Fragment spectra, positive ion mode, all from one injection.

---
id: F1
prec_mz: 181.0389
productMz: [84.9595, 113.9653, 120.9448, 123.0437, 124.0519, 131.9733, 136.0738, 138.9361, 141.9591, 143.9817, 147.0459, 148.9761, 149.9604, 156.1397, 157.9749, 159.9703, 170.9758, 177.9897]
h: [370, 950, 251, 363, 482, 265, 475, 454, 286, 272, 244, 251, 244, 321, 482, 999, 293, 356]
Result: Likely inorganic or metal-containing ion. Elutes at 1.1 min.

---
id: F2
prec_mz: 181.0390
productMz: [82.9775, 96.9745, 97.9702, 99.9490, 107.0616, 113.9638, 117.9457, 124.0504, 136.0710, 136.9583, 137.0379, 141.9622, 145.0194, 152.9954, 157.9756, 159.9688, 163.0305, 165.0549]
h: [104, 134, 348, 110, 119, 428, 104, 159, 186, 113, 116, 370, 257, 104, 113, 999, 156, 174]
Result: Likely inorganic or metal-containing ion. A better scan would help confirm this. Elutes at 1.1 min.

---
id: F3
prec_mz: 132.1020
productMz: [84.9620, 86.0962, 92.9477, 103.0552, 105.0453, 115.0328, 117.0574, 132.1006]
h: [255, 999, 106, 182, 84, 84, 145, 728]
label: [null, "C5H12N+ (loss of CH2O2)", null, null, null, null, null, "precursor"]
Result: Tentatively Leucine, CC(C)CC(N)C(=O)O or a related isomer (C6H13NO2, [M+H]+). Likely class: Carboxylic acids and derivatives. Elutes at 1.1 min.
Possible structures for C6H13NO2 [M+H]+ (probability): Leucine, CC(C)CC(N)C(=O)O: 29%; Isoleucine, CCC(C)C(N)C(=O)O: 5%; none of these: 66%

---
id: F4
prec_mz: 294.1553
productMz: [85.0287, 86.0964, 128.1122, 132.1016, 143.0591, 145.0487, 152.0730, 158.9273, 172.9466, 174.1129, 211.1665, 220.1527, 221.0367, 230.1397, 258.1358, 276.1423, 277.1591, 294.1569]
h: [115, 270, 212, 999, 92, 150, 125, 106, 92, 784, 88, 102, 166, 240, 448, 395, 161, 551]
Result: Precursor loses CH2O2 + H2O to 230.1397, C6H10O5 to 132.1016. Small ions: 174.1129 C8H16NO3+, 86.0964 C5H12N+, 85.0287 C4H5O2+. Formula: undetermined. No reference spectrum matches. Elutes at 1.2 min.

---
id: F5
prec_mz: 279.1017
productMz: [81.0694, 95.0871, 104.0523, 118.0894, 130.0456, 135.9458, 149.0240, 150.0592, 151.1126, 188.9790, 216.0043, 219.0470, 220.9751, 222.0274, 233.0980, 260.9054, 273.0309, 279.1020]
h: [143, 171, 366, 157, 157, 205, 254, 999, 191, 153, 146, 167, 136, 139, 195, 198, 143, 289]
label: ["C6H9+", null, "C4H10NS+", null, null, null, "C8H5O3+", "C5H12NO2S+", "C10H15O+", null, null, null, null, null, null, null, null, "precursor"]
Result: Tentatively gamma-Glutamylmethionine, CSCCC(NC(=O)CCC(N)C(=O)O)C(=O)O or a related isomer (C10H18N2O5S, [M+H]+). Likely class: Carboxylic acids and derivatives. A better scan would help confirm this. Elutes at 1.2 min.
Possible structures for C10H18N2O5S [M+H]+ (probability): gamma-Glutamylmethionine, CSCCC(NC(=O)CCC(N)C(=O)O)C(=O)O: 42%; Glu-Met, CSCCC(NC(=O)C(N)CCC(=O)O)C(=O)O: 3%; none of these: 55%

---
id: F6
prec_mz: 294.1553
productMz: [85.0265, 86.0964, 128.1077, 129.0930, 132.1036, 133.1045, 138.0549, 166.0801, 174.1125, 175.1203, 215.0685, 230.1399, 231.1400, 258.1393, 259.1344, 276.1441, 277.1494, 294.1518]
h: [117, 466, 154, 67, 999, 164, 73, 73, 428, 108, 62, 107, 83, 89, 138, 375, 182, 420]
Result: Tentative composition C12H24NO7+. Elutes at 1.2 min.

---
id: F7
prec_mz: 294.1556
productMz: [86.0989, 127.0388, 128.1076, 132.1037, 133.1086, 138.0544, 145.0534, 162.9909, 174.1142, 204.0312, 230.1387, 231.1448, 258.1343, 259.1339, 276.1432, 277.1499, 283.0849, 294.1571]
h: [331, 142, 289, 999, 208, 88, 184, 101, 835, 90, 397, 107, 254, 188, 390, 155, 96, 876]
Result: Precursor loses 2 H2O to 258.1343, CH2O2 + H2O to 230.1387, C6H10O5 to 132.1037. Small ions: 128.1076 C7H14NO+. Formula: undetermined. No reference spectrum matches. Elutes at 1.2 min.

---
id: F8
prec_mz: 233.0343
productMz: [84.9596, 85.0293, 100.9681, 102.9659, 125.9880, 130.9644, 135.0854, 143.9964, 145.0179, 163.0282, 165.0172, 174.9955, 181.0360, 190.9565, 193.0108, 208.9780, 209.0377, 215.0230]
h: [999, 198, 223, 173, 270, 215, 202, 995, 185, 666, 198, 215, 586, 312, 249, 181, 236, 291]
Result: Precursor loses H2O to 215.0230. Formula: undetermined. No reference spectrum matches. Elutes at 1.3 min.

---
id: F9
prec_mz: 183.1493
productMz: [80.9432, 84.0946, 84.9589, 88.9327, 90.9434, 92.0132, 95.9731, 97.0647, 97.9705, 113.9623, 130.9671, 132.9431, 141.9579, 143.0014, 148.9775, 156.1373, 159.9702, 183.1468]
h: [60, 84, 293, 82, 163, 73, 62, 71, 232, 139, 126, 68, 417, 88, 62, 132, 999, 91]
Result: Likely inorganic or metal-containing ion. A better scan would help confirm this. Elutes at 1.3 min.

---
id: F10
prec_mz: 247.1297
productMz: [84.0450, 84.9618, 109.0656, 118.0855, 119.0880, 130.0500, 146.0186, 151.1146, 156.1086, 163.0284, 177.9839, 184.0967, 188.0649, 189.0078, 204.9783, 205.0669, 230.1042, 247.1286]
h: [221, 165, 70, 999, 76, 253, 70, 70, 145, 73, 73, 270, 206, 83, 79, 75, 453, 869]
label: ["C4H6NO+", null, "C7H9O+", "C5H12NO2+", null, "C5H8NO3+", null, null, null, null, null, "C9H14NO3+ (loss of CH5NO2)", null, null, null, null, null, "precursor"]
Result: Tentative composition C10H19N2O5+. Likely class: Carboxylic acids and derivatives. Elutes at 1.3 min.
Possible structures for C10H18N2O5 [M+H]+ (probability): 2-amino-5-[[(1S)-1-carboxybutyl]amino]-5-oxopentanoic acid, CCCC(NC(=O)CCC(N)C(=O)O)C(=O)O: 32%; gamma-glutamylvaline, CC(C)C(NC(=O)CCC(N)C(=O)O)C(=O)O: 16%; none of these: 52%

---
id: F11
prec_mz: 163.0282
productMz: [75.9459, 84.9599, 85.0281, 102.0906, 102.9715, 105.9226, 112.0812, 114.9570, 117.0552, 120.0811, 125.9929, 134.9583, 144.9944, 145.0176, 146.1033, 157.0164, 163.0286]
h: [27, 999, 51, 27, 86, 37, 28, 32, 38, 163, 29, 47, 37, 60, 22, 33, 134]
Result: Likely inorganic or metal-containing ion. Elutes at 1.3 min.

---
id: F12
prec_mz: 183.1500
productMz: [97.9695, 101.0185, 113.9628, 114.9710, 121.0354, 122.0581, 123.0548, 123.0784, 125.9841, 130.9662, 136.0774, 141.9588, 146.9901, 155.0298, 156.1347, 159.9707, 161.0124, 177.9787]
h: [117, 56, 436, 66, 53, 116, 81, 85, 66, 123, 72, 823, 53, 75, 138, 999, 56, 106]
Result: Likely inorganic or metal-containing ion. A better scan would help confirm this. Elutes at 1.3 min.

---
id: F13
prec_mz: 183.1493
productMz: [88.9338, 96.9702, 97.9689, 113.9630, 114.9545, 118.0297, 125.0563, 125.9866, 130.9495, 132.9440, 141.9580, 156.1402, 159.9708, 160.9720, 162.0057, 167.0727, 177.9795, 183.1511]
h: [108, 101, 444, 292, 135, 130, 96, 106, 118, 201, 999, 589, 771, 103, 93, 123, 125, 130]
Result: Likely inorganic or metal-containing ion. A better scan would help confirm this. Elutes at 1.3 min.

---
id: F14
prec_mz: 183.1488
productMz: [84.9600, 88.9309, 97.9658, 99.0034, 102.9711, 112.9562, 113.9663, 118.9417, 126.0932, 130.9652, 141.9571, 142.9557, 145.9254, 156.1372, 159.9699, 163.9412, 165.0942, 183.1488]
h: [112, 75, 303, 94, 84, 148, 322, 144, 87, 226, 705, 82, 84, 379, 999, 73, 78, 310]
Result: Likely inorganic or metal-containing ion. Elutes at 1.3 min.

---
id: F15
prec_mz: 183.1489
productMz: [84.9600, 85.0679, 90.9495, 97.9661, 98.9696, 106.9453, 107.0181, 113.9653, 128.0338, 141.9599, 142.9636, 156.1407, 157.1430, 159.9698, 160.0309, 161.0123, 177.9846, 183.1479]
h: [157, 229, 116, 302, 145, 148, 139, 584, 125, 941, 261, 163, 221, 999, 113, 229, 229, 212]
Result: Likely inorganic or metal-containing ion. A better scan would help confirm this. Elutes at 1.4 min.

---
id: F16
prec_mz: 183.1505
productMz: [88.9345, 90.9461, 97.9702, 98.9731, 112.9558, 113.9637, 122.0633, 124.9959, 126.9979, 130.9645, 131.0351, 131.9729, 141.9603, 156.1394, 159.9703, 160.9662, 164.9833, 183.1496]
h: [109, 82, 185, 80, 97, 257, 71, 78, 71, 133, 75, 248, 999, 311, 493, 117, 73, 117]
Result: Precursor loses HCN to 156.1394. Formula: undetermined. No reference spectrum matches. Elutes at 1.4 min.

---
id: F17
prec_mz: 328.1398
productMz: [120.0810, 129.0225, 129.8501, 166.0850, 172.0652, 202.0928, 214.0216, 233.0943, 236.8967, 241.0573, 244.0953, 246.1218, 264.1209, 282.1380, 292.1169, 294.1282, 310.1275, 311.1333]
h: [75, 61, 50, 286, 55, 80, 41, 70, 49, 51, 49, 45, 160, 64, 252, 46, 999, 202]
label: ["C8H10N+", null, null, null, null, null, null, null, null, null, null, null, null, null, "C15H18NO5+ (loss of 2 H2O)", null, "C15H20NO6+ (loss of H2O)", null]
Result: C15H22NO7+; most likely C15H21NO7 as [M+H]+. No structure assigned. Elutes at 1.4 min.

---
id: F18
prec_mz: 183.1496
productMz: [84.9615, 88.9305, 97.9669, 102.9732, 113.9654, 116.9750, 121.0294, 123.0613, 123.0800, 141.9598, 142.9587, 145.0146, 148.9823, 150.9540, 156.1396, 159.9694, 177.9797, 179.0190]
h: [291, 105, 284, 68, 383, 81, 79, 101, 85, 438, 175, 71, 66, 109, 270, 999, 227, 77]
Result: Likely inorganic or metal-containing ion. A better scan would help confirm this. Elutes at 1.4 min.

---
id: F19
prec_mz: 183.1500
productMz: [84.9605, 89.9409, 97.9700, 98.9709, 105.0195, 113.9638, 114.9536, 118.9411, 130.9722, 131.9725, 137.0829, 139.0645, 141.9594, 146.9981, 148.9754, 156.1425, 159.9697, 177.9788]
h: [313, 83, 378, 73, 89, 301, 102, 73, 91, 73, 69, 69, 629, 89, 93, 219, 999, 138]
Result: Likely inorganic or metal-containing ion. A better scan would help confirm this. Elutes at 1.5 min.

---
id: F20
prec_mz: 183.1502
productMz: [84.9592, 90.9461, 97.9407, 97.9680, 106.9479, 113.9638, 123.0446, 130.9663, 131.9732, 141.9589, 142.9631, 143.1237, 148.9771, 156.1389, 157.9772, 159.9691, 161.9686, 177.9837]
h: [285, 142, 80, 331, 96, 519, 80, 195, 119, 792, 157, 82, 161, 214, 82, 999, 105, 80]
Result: Likely inorganic or metal-containing ion. A better scan would help confirm this. Elutes at 1.5 min.

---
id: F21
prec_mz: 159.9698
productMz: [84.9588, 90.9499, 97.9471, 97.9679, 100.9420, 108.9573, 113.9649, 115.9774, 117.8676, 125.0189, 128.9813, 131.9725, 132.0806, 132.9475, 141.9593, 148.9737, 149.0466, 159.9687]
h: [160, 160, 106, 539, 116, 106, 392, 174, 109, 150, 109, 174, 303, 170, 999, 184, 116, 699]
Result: Tentative composition C4H2NO4S+. Elutes at 1.5 min.

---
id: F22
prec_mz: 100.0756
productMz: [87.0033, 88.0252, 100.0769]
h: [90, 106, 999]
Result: Tentative composition C5H10NO+. A better scan would help confirm this. Elutes at 1.5 min.

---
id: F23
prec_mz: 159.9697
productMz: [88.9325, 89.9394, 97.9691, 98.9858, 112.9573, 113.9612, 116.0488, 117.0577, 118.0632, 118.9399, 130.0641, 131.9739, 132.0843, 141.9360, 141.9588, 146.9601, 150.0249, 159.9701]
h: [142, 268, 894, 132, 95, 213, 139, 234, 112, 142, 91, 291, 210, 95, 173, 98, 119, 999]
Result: Likely inorganic or metal-containing ion. Elutes at 1.6 min.

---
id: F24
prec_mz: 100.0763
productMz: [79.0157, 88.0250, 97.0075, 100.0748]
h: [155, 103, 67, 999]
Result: Tentative composition C5H10NO+. A better scan would help confirm this. Elutes at 1.6 min.

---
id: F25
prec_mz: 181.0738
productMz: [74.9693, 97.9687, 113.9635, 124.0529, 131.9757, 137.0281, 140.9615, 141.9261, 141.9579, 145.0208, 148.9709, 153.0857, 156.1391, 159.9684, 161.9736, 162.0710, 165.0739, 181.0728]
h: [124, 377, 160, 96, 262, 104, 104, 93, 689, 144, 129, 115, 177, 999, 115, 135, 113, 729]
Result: Likely inorganic or metal-containing ion. A better scan would help confirm this. Elutes at 1.6 min.

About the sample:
Organism: Homo sapiens
MS platform: maXis 4G
Preparation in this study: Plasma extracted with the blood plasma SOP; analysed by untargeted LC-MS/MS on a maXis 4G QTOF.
Material: blood plasma
Clinical group: healthy
Title: Nobel twin study blood plasma
